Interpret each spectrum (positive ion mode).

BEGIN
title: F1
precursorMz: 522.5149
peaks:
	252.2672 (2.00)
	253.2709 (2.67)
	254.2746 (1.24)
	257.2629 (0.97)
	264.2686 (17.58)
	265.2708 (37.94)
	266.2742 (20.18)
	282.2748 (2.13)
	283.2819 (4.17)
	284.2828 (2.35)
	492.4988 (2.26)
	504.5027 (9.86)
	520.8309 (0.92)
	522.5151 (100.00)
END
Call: Ion formula probably C34H66NO2+. What was isolated is the M+2 isotope of that ion. tR 6.8 min.

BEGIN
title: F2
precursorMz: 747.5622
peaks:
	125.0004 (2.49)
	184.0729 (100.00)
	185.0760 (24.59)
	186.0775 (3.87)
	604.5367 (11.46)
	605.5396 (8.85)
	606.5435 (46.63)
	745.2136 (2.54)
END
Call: Neutral losses: C2H8NO4P to 606.5435. Ranked ion formulas (unconfirmed): C40H80N2O8P+ (score 0.19, explains 95%). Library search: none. tR 6.9 min.

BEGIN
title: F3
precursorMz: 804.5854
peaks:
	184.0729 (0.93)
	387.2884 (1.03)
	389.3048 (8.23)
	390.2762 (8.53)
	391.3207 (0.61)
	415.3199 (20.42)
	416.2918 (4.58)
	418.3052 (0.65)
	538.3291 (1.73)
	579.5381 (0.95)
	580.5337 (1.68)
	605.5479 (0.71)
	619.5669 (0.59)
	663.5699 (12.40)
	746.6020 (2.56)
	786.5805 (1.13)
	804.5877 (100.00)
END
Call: Tentatively the lipid PE O-42:7 (C47H82NO7P, [M+H]+). Confidence 0.53. tR 7.2 min.
Peaks: 184.0729 C5H15NO4P+; 387.2884 C25H39O3+; 389.3048 C25H41O3+; 415.3199 C27H43O3+; 538.3291 C29H49NO6P+; 663.5699 C45H75O3+; 786.5805 C47H81NO6P+ (H2O lost); 804.5877 precursor

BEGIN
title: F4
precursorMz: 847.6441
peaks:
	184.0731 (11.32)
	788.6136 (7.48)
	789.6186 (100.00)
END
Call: Tentatively the lipid PC O-42:7 (C50H88NO7P, [M+H]+). What was isolated is the M+1 isotope of that ion. Confidence 0.65. tR 7.1 min.

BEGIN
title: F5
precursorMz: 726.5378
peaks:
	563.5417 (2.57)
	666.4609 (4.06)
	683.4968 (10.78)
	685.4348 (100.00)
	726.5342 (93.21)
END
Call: Ion formula probably C39H78NNaO7P+. tR 7.6 min.

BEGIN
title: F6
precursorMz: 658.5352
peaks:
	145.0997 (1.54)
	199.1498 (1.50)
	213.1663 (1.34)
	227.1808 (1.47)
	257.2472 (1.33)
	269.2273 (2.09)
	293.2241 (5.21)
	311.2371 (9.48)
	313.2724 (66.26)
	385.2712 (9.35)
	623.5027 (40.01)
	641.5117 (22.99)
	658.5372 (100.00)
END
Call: Ion formula probably C41H72NO5+. tR 7.4 min.
Peaks: 293.2241 C22H29+; 311.2371 C22H31O+; 313.2724 C19H37O3+; 385.2712 C25H37O3+; 623.5027 C41H67O4+ (H2O + NH3 lost); 641.5117 C41H69O5+ (NH3 lost); 658.5372 precursor

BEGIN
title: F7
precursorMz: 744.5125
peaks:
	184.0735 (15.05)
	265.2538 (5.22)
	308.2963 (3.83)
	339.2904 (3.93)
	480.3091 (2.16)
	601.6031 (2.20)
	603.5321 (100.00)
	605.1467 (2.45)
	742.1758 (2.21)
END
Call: Ranked ion formulas (unconfirmed): C40H75NO9P+ (score 0.14, explains 85%). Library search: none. tR 6.8 min.

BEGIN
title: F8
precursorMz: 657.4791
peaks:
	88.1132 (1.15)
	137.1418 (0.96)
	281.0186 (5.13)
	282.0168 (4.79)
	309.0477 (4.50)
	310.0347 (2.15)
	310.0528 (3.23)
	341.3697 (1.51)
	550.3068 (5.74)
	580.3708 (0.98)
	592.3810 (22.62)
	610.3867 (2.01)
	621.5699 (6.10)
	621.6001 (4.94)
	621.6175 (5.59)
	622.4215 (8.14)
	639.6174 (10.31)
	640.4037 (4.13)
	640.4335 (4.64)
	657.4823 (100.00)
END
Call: Ion formula probably C39H70KO5+. Another ion of the same compound would help confirm this. tR 7.8 min.

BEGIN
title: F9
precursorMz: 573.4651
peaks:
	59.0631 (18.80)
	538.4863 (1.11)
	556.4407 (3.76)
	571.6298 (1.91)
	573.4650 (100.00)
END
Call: Ion formula probably C35H66KO3+. Another ion of the same compound would help confirm this. tR 7.8 min.

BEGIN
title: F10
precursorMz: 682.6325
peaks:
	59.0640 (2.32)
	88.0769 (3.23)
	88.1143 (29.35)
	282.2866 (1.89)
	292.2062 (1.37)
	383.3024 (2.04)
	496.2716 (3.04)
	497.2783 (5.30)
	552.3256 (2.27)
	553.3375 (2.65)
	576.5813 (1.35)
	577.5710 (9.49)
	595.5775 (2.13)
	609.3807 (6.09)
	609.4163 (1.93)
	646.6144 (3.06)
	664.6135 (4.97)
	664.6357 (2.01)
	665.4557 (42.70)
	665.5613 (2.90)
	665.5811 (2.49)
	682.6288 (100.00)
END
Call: Ion formula C42H84NO5+; adduct and structure open. tR 8.0 min.

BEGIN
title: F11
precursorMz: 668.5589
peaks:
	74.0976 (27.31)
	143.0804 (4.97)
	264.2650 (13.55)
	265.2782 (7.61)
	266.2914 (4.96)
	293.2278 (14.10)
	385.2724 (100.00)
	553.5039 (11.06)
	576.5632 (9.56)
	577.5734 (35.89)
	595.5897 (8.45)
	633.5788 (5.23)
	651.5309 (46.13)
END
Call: Neutral losses: NH3 to 651.5309. Ranked ion formulas (unconfirmed): C43H74NO4+ (score 0.73, explains 61%). Assuming C43H74NO4+: assigned ions: 651.5309 C43H71O4+, 577.5734 C42H73+, 385.2724 C25H37O3+, 293.2278 C22H29+. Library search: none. tR 7.9 min.

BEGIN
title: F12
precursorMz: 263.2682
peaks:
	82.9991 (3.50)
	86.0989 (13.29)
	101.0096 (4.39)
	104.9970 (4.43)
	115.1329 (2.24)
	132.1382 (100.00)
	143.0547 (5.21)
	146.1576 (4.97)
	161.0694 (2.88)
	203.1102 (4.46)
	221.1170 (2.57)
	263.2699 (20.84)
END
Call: Ion formula probably C14H35N2O2+. Another ion of the same compound would help confirm this. Confidence 0.70. tR 7.9 min.
Peaks: 132.1382 C7H18NO+; 263.2699 precursor

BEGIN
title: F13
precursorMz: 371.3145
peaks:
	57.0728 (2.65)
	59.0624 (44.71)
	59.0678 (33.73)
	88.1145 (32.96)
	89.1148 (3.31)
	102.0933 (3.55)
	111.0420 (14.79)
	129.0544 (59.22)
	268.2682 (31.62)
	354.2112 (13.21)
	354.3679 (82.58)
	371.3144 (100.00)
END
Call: Ion formula probably C22H43O4+. The call may need more than this one scan. tR 7.9 min.

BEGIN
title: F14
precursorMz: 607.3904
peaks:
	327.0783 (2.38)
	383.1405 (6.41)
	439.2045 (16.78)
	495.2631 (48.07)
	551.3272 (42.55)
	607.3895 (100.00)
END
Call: Likely formula C38H55O4P ([M+H]+, ion C38H56O4P+). Class: Organic phosphoric acids and derivatives. Confidence 0.87. tR 7.5 min.
Peaks: 383.1405 C22H24O4P+; 439.2045 C26H32O4P+; 495.2631 C30H40O4P+; 551.3272 C34H48O4P+ (C4H8 lost); 607.3895 precursor
Structure candidates for C38H55O4P [M+H]+, most likely first: CC(C)(C)c1ccc(OP(=O)(Oc2ccc(C(C)(C)C)cc2C(C)(C)C)Oc2ccc(C(C)(C)C)cc2C(C)(C)C)cc1 (in silico): 16%; (2-tert-butylphenyl) bis(2,4-ditert-butylphenyl) phosphate, CC(C)(C)c1ccc(OP(=O)(Oc2ccccc2C(C)(C)C)Oc2ccc(C(C)(C)C)cc2C(C)(C)C)c(C(C)(C)C)c1: 4%; not listed: 80%

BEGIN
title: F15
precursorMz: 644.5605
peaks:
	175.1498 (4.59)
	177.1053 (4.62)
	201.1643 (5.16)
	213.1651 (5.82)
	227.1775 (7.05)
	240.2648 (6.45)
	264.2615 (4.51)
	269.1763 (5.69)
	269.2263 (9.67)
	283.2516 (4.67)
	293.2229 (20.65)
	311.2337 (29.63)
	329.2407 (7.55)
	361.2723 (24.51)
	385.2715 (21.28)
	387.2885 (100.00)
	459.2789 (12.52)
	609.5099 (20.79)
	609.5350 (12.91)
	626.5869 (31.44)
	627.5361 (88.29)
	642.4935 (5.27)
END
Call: Ion formula probably C41H74NO4+. tR 7.9 min.
Peaks: 201.1643 C15H21+; 269.2263 C20H29+; 361.2723 C23H37O3+; 387.2885 C25H39O3+; 627.5361 C41H71O4+ (NH3 lost)

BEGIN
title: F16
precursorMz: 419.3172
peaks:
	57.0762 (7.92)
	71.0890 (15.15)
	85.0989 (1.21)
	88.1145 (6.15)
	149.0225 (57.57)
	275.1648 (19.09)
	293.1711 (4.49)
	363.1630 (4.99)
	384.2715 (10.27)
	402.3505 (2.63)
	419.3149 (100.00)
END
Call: Ranked ion formulas (unconfirmed): C26H43O4+ (score 0.13, explains 38%). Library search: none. tR 7.7 min.

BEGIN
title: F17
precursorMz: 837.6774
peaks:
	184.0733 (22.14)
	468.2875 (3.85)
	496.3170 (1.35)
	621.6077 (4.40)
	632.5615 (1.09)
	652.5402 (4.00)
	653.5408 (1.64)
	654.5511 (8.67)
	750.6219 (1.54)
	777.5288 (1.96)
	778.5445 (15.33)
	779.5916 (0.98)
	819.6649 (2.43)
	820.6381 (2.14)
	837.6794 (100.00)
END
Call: Likely the lipid SM 44:4;O2 (C49H93N2O6P, [M+H]+). Confidence 0.76. tR 7.4 min.
Peaks: 184.0733 C5H15NO4P+; 468.2875 C25H43NO5P+; 496.3170 C27H47NO5P+; 652.5402 C39H75NO4P+; 837.6794 precursor

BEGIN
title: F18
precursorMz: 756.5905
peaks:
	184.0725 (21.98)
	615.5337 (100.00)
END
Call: Ion formula probably C43H83NO7P+. Confidence 0.53. tR 6.8 min.
Peaks: 184.0725 C5H15NO4P+; 615.5337 C40H71O4+

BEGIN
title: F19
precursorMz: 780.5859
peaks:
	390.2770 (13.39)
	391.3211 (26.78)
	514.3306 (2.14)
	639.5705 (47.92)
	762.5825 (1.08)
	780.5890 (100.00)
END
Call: Likely formula C45H82NO7P ([M+H]+, ion C45H83NO7P+). Class: Glycerophospholipids. This scan alone may not settle the call. Confidence 0.82. tR 7.4 min.
Peaks: 391.3211 C25H43O3+; 514.3306 C27H49NO6P+; 639.5705 C43H75O3+; 780.5890 precursor

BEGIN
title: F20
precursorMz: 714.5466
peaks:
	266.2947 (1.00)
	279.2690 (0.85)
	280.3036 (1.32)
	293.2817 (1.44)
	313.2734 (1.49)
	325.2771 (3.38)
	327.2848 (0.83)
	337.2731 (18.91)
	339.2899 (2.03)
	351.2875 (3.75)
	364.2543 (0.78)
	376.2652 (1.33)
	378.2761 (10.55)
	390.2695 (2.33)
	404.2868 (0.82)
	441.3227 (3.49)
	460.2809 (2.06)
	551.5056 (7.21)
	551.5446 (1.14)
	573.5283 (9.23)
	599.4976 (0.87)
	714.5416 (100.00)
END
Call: Ion formula probably C40H77NO7P+. tR 7.0 min.
Peaks: 279.2690 C19H35O+; 293.2817 C20H37O+; 313.2734 C19H37O3+; 325.2771 C23H35N+•; 337.2731 C21H37O3+; 339.2899 C21H39O3+; 351.2875 C22H39O3+; 376.2652 C26H34NO+; 460.2809 C23H43NO6P+; 714.5416 precursor

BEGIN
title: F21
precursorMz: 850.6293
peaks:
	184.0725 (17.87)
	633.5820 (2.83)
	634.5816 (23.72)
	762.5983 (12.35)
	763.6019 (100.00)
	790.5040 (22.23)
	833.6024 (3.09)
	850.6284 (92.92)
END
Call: Likely formula C49H88NO8P ([M+H]+, ion C49H89NO8P+). Confidence 0.85. tR 7.0 min.
Peaks: 184.0725 C5H15NO4P+; 850.6284 precursor

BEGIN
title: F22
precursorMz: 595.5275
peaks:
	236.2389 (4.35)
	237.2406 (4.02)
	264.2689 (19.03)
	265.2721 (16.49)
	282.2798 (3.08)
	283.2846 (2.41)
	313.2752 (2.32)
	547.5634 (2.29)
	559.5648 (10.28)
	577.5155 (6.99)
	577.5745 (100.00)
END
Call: Ion formula probably C37H71O5+. Some main peaks are unassigned, so the spectrum may be mixed. tR 8.0 min.

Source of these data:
Species: Homo sapiens
Genotype: ACADM knockdown (shACADM6)
Strain: GSC 8-11
Material: cultured cells
Study: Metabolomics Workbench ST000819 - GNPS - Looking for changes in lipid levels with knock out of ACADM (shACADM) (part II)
